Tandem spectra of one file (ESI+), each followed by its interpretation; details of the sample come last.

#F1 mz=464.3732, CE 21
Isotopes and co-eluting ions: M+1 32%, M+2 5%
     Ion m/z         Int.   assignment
     74.0964          100    C4H12N+
    464.3730            8 C28H50NO4+ (precursor)
    391.2847            2
     57.0699            2
Annotation?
Best ion formula, uncertain: C28H50NO4+. Retention 730 s.

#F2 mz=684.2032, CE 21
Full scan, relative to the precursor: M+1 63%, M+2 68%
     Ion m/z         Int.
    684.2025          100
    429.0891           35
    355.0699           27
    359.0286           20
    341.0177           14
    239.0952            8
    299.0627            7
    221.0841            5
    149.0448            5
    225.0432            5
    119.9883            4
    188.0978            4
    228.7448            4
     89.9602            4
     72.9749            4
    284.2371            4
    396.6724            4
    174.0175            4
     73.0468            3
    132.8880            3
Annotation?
Reads as siloxane background ion. Retention 731 s.

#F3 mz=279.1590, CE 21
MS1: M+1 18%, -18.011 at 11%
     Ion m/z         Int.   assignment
    149.0233          100    C8H5O3+
    167.0338           41    C8H7O4+
     71.0855            9     C5H11+
    279.1582            7 C16H23O4+ (precursor)
     57.0699            6      C4H9+
What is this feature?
Tentatively MEHP, CCCCC(CC)COC(=O)c1ccccc1C(=O)O (C16H22O4, [M+H]+). Class: Benzene and substituted derivatives. Retention 731 s.
Chance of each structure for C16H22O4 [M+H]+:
- MEHP, CCCCC(CC)COC(=O)c1ccccc1C(=O)O 67%
- Octyl hydrogen phthalate, CCCCCCCCOC(=O)c1ccccc1C(=O)O 4%
- other 29%

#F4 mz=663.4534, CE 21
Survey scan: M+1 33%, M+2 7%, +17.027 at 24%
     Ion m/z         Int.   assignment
    663.4534          100 C42H64O4P+ (precursor)
    551.3282           64 C34H48O4P+
    495.2657           56 C30H40O4P+
    607.3906           52 C38H56O4P+ loss of C4H8
    439.2033            6 C26H32O4P+
    552.3323            2
    496.2684            2
    608.3934            2
Annotation?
[M+H]+ of C42H63O4P, probably Tris(2,4-di-tert-butylphenyl)phosphate, CC(C)(C)c1ccc(OP(=O)(Oc2ccc(C(C)(C)C)cc2C(C)(C)C)Oc2ccc(C(C)(C)C)cc2C(C)(C)C)c(C(C)(C)C)c1. Class: Organic phosphoric acids and derivatives. Retention 732 s.
Chance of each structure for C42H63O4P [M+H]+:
- Tris(2,4-di-tert-butylphenyl)phosphate, CC(C)(C)c1ccc(OP(=O)(Oc2ccc(C(C)(C)C)cc2C(C)(C)C)Oc2ccc(C(C)(C)C)cc2C(C)(C)C)c(C(C)(C)C)c1 81%
- other 19%

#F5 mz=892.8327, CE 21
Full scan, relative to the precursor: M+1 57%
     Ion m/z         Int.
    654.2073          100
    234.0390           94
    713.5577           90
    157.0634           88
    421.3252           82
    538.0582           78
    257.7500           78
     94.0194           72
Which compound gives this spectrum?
Best ion formula, uncertain: C56H110NO6+. Some main peaks are unassigned, so the spectrum may be mixed. Retention 732 s.

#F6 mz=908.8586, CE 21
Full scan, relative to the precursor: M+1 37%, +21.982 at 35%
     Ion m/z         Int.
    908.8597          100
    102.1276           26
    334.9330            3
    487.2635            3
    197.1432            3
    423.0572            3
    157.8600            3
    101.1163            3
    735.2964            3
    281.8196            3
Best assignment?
Best ion formula, uncertain: C57H112NO6+. The selected precursor is its M+2 isotope peak. Retention 733 s.

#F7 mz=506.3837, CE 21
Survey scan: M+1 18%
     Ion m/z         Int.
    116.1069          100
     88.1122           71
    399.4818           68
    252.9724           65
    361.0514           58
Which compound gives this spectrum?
Best ion formula, uncertain: C30H52NO5+. This scan alone may not settle the call. Some main peaks are unassigned, so the spectrum may be mixed. Retention 733 s.

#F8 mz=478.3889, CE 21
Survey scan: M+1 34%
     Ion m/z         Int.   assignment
     88.1121          100    C5H14N+
    478.3895           10 C29H52NO4+ (precursor)
     71.0856            7     C5H11+
    122.9383            4
    291.9794            4
    428.8845            4
Which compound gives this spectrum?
Best ion formula, uncertain: C29H52NO4+. Class: Steroids and steroid derivatives. Retention 734 s.

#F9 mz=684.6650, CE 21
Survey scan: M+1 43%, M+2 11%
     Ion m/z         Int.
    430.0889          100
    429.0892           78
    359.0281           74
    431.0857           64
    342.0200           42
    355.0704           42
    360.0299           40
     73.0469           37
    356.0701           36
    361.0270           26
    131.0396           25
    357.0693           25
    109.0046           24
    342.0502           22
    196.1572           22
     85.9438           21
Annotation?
Reads as siloxane background ion. Retention 734 s.

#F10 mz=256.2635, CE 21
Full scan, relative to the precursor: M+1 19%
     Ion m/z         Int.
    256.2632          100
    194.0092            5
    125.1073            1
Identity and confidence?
Ion formula C16H34NO+; adduct and structure open. Possibly formed in the source. Retention 735 s.

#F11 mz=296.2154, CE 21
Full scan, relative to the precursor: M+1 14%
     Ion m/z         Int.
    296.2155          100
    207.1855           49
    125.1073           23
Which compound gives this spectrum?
Candidate ion formulas, none certain: C16H30N3S+ 0.81. Top candidate: [M+H]+ of C16H29N3S. Assuming C16H30N3S+: fragments: 207.1855 C13H23N2+, 125.1073 C7H13N2+. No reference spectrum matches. Retention 735 s.

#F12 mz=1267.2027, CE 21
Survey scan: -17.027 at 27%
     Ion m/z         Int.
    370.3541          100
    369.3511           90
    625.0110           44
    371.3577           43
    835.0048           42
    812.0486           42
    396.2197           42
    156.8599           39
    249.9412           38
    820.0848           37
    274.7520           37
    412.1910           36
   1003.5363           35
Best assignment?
Best ion formula, uncertain: C86H156NO4+. This ion alone may not settle the call. Retention 735 s.

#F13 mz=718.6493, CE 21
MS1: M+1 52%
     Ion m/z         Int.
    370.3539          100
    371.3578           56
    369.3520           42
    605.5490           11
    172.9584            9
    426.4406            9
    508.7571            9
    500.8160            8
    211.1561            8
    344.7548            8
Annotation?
Ion formula C49H84NO2+; adduct and structure open. Retention 735 s.

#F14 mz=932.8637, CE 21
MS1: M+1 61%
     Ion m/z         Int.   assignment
    102.1277          100
    369.3524            7    C27H45+
    220.0622            4
    785.0831            4
    893.3457            4
    119.1172            4
Best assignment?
Best ion formula, uncertain: C59H114NO6+. Retention 739 s.

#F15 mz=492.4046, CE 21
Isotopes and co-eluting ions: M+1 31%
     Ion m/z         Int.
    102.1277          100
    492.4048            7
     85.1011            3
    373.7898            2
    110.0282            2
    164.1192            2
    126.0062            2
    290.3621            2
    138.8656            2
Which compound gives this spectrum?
Best ion formula, uncertain: C30H54NO4+. This scan alone may not settle the call. Retention 740 s.

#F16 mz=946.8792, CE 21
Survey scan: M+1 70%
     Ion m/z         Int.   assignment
    102.1277          100
    128.0642           11
    732.3579           11
    819.7063           10
    121.0131           10    C3H5O5+
    525.0610            9
    285.8093            9
    107.0290            9
Best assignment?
Best ion formula, uncertain: C60H116NO6+. Retention 740 s.

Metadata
Source: Homo sapiens; human cytomegalovirus
MS platform: Thermo Orbitrap Exploris 240
Run details: strain: primary human foreskin fibroblasts (HFF); material: cultured primary fibroblast cells; time: 72 hours post infection; treatment: HCMV infection with vehicle (water); method: positive mode, reversed phase C18; sample source: Primary human fibroblast cells (HFF)
Title: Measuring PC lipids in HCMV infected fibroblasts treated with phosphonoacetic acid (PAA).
